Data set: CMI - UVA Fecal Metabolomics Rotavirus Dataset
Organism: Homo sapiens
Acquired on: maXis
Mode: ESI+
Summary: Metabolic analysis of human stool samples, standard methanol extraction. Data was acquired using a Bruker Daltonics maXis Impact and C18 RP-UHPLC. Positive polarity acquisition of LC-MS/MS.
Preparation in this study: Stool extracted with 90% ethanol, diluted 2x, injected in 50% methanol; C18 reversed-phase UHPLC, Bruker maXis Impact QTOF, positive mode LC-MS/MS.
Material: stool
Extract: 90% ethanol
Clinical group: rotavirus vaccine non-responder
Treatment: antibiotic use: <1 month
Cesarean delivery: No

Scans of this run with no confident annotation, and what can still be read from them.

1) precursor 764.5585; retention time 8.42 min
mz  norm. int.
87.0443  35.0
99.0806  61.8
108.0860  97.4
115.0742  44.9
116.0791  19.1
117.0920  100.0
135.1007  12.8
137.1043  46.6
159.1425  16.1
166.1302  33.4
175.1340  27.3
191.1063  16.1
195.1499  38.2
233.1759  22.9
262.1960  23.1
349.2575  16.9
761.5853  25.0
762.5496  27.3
By mass alone: 99.0806 C6H11O+, 87.0443 C4H7O2+.

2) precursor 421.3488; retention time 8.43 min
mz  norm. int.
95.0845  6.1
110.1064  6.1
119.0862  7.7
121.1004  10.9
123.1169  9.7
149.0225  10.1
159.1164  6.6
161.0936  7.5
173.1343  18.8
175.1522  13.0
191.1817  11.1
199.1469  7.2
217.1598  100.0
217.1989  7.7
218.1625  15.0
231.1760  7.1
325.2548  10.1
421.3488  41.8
By mass alone: 159.1164 C12H15+, 123.1169 C9H15+, 119.0862 C9H11+. Formula candidates: C30H45O+, score 0.22.

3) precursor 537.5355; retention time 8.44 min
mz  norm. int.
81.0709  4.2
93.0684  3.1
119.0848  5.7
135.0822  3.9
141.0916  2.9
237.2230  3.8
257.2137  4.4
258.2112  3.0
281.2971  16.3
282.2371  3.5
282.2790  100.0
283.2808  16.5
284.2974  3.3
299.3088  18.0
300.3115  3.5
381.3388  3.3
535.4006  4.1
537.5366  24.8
Tentatively N-[2-(hexadecanoylamino)ethyl]hexadecanamide, CCCCCCCCCCCCCCCC(=O)NCCNC(=O)CCCCCCCCCCCCCCC or a related isomer (C34H68N2O2, [M+H]+). A better scan would help confirm this.
Structure candidates for C34H68N2O2 [M+H]+, most likely first: N-[2-(hexadecanoylamino)ethyl]hexadecanamide, CCCCCCCCCCCCCCCC(=O)NCCNC(=O)CCCCCCCCCCCCCCC, p=0.63 | other, p=0.37
Fragment ions: 537.5366 C34H69N2O2+ precursor | 282.2790 C18H36NO+ | 119.0848 C9H11+ | 81.0709 C6H9+

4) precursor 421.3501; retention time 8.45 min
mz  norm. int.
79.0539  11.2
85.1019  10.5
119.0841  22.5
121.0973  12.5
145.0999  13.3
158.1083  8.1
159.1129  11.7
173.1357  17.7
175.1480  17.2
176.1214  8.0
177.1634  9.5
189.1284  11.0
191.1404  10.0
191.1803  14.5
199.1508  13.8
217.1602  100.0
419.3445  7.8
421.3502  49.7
By mass alone: 159.1129 C7H15N2O2+, 121.0973 C4H13N2O2+, 85.1019 C6H13+, 79.0539 C6H7+.

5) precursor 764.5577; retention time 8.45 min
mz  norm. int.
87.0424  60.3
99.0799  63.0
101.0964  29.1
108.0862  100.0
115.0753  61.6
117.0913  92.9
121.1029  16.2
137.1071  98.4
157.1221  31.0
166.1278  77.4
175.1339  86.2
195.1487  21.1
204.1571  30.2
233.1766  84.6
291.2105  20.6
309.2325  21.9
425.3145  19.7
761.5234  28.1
By mass alone: 137.1071 C8H13N2+, 117.0913 C6H13O2+, 115.0753 C6H11O2+, 101.0964 C6H13O+.

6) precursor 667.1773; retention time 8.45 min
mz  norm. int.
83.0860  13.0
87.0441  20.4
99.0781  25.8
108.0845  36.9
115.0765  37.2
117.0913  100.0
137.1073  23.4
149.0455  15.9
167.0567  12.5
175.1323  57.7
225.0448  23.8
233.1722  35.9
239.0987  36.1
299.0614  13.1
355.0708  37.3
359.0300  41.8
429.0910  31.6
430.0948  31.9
Likely siloxane background ion. A better scan would help confirm this.

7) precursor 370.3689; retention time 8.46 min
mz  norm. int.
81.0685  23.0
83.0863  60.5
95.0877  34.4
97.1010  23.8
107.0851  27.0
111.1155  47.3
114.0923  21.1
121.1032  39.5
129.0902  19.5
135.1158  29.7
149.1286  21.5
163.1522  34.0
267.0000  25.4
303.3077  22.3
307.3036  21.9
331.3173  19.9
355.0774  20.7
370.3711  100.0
By mass alone: 149.1286 C6H17N2O2+, 107.0851 C8H11+, 97.1010 C7H13+, 83.0863 C6H11+.

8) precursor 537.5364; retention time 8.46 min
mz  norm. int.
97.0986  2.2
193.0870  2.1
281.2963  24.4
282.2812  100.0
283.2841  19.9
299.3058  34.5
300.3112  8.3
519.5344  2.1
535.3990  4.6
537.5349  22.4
Composition C34H69N2O2+; not identified further. A better scan would help confirm this.

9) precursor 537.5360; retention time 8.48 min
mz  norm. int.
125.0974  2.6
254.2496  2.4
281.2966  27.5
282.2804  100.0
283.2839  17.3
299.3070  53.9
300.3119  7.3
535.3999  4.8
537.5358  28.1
Tentatively N-[2-(hexadecanoylamino)ethyl]hexadecanamide, CCCCCCCCCCCCCCCC(=O)NCCNC(=O)CCCCCCCCCCCCCCC or a related isomer (C34H68N2O2, [M+H]+). Class: Fatty Acyls.
Structure candidates for C34H68N2O2 [M+H]+, most likely first: N-[2-(hexadecanoylamino)ethyl]hexadecanamide, CCCCCCCCCCCCCCCC(=O)NCCNC(=O)CCCCCCCCCCCCCCC, p=0.68 | other, p=0.32
Fragment ions: 537.5358 C34H69N2O2+ precursor | 299.3070 C18H39N2O+ | 282.2804 C18H36NO+ | 281.2966 C18H37N2+

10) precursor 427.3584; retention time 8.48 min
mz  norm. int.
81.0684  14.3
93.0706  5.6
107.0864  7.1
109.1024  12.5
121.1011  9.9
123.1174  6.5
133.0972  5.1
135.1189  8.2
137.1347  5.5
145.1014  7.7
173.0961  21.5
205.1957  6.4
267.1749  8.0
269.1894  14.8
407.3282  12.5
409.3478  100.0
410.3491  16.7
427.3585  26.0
Likely formula C29H46O2 ([M+H]+, ion C29H47O2+). Class: Steroids and steroid derivatives.
Fragment ions: 427.3585 C29H47O2+ precursor | 409.3478 C29H45O+ (loss of H2O) | 269.1894 C19H25O+ (loss of C10H22O) | 205.1957 C15H25+ | 173.0961 C12H13O+ | 145.1014 C11H13+ | 123.1174 C9H15+ | 121.1011 C9H13+ | 107.0864 C8H11+ | 93.0706 C7H9+

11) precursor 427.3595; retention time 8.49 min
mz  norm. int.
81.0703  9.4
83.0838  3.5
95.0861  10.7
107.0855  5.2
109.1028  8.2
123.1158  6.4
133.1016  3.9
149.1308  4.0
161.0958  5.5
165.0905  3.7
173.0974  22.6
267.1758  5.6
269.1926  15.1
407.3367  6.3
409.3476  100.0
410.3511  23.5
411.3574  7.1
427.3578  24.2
Composition C29H47O2+; not identified further. A better scan would help confirm this.
Fragment ions: 427.3578 C29H47O2+ precursor | 409.3476 C29H45O+ (loss of H2O) | 161.0958 C11H13O+ | 107.0855 C8H11+ | 95.0861 C7H11+ | 81.0703 C6H9+

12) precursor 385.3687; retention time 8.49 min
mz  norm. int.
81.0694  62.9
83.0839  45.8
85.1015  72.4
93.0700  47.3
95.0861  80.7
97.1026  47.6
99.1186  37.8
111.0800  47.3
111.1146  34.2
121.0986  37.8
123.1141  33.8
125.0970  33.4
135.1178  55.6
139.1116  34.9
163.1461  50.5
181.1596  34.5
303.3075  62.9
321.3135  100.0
Ion formula probably C24H49O3+.

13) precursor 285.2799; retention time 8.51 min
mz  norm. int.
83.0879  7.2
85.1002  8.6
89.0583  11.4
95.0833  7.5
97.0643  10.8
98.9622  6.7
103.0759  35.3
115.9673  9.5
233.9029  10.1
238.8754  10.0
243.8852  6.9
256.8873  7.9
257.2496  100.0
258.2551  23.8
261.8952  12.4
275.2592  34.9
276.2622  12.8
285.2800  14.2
Composition C18H37O2+; not identified further.

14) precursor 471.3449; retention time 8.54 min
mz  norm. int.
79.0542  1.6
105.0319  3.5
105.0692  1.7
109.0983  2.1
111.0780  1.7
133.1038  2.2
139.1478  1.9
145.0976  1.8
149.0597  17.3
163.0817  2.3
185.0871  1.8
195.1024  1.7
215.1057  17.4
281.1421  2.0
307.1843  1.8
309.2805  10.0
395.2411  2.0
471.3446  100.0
By mass alone: 145.0976 C6H13N2O2+, 139.1478 C10H19+, 79.0542 C6H7+.

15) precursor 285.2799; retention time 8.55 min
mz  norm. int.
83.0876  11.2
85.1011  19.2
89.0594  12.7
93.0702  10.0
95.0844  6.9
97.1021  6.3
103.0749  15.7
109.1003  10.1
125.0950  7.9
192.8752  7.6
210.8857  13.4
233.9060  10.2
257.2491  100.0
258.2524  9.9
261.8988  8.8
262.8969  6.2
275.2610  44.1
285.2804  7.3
Composition C18H37O2+; not identified further.

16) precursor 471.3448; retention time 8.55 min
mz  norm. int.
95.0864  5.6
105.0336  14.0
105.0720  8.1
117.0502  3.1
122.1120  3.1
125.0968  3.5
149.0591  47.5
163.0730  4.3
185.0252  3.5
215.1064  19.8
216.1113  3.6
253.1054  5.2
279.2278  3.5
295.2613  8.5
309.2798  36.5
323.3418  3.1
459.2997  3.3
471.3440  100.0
By mass alone: 125.0968 C8H13O+, 95.0864 C7H11+.

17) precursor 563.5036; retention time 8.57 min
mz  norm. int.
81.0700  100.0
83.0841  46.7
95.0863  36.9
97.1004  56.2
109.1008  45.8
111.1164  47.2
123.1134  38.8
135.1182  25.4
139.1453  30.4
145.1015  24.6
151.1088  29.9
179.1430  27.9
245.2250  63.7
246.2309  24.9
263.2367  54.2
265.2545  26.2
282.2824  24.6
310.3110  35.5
Composition C36H67O4+; not identified further. A better scan would help confirm this.

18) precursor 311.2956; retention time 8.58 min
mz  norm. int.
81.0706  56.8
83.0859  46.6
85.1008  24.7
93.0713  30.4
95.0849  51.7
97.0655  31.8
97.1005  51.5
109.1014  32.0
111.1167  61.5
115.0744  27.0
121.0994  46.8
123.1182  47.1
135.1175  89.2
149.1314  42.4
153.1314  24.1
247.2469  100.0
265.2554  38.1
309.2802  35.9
Composition C20H39O2+; not identified further.

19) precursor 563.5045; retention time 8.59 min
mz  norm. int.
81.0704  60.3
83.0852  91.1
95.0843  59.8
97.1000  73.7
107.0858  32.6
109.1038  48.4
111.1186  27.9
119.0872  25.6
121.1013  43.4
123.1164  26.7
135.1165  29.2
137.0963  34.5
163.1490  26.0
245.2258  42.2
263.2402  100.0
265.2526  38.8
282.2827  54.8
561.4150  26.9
Ion formula probably C36H67O4+.

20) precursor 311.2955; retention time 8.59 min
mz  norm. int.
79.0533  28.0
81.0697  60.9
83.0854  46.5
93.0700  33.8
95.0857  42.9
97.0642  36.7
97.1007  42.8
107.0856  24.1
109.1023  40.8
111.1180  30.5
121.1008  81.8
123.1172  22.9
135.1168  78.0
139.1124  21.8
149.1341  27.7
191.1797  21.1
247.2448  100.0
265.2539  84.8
Composition C20H39O2+; not identified further. Class: Fatty Acyls.
Fragment ions: 265.2539 C18H33O+ (loss of C2H6O) | 139.1124 C9H15O+ (loss of C11H24O) | 135.1168 C10H15+ (loss of C10H24O2) | 123.1172 C9H15+ (loss of C11H24O2) | 121.1008 C9H13+ (loss of C11H26O2) | 109.1023 C8H13+ | 107.0856 C8H11+ | 97.1007 C7H13+ | 97.0642 C6H9O+ | 95.0857 C7H11+ | 93.0700 C7H9+ | 83.0854 C6H11+ | 81.0697 C6H9+

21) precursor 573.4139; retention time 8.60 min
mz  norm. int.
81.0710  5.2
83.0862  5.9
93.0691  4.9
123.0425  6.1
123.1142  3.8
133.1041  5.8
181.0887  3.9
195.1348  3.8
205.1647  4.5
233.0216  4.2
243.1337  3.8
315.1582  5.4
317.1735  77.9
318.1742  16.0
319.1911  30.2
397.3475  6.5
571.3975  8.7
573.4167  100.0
Ion formula probably C33H58NaO6+.
Fragment ions: 573.4167 C33H58NaO6+ precursor | 397.3475 C28H45O+ (loss of C5H13NaO5) | 319.1911 C19H27O4+ | 317.1735 C17H26NaO4+ | 123.0425 C5H8NaO2+ | 93.0691 C7H9+ | 83.0862 C6H11+

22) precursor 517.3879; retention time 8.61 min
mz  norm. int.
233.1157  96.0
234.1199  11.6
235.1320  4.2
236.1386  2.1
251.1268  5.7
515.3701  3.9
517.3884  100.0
Likely formula C30H54O5 ([M+Na]+, ion C30H54NaO5+).
Fragment ions: 517.3884 C30H54NaO5+ precursor | 251.1268 C12H20NaO4+ | 233.1157 C12H18NaO3+

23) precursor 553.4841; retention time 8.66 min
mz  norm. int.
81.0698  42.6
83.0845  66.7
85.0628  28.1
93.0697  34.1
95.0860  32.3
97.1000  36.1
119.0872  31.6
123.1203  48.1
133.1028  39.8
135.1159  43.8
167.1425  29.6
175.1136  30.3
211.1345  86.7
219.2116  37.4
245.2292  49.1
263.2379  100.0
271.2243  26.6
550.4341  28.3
Ion formula probably C34H65O5+.

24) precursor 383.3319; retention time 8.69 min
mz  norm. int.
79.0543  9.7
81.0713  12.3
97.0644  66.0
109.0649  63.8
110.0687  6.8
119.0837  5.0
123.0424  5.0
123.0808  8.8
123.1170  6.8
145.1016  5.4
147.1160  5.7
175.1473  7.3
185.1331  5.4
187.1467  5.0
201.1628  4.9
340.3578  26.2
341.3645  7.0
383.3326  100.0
Likely formula C27H42O ([M+H]+, ion C27H43O+). Class: Steroids and steroid derivatives.
Structure candidates, most likely first: CC(C)CCCC(C)C1CCC2C3=CCC4=CC(=O)CCC4(C)C3CCC21C as [M+H]+, p=0.14 | CCC(C)C=CC(C)C1CCC2C3CCC4=CC(=O)CCC4(C)C3CCC12C as [M+H]+, p=0.10 | CC(=CCCC(C)C)C1CCC2C3CCC4=CC(=O)CCC4(C)C3CCC12C as [M+H]+, p=0.06 | C=C(CCCC(C)C)C1CCC2C3CCC4=CC(=O)CCC4(C)C3CCC12C as [M+H]+, p=0.05 | CC(C)CCCC(C)C1(O)CCC2C3CCC4=CC(=O)CCC4(C)C3CCC21C as [M+H-H2O]+, p=0.04 | other, p=0.61
Fragment ions: 383.3326 C27H43O+ precursor | 185.1331 C14H17+ (loss of C13H26O) | 145.1016 C11H13+ | 123.1170 C9H15+ | 123.0808 C8H11O+ | 109.0649 C7H9O+ | 97.0644 C6H9O+ | 79.0543 C6H7+

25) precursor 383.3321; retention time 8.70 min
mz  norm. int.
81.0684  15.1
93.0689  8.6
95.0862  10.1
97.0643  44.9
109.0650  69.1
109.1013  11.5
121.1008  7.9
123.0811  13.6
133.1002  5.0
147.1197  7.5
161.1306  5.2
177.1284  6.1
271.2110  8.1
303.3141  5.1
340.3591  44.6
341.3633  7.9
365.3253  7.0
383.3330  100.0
Likely formula C27H42O ([M+H]+, ion C27H43O+). A better scan would help confirm this.
Structure candidates, most likely first: CCC(C)C=CC(C)C1CCC2C3CCC4=CC(=O)CCC4(C)C3CCC12C as [M+H]+, p=0.11 | CC(C)CCCC(C)C1CCC2C3=CCC4=CC(=O)CCC4(C)C3CCC21C as [M+H]+, p=0.09 | CC(C)CCCC(C)C1(O)CCC2C3CCC4=CC(=O)CCC4(C)C3CCC21C as [M+H-H2O]+, p=0.05 | CC(=CCCC(C)C)C1CCC2C3CCC4=CC(=O)CCC4(C)C3CCC12C as [M+H]+, p=0.04 | C=C(CCCC(C)C)C1CCC2C3CCC4=CC(=O)CCC4(C)C3CCC12C as [M+H]+, p=0.03 | other, p=0.68
Fragment ions: 383.3330 C27H43O+ precursor | 177.1284 C12H17O+ | 123.0811 C8H11O+ | 121.1008 C9H13+ | 109.1013 C8H13+ | 109.0650 C7H9O+ | 97.0643 C6H9O+ | 95.0862 C7H11+
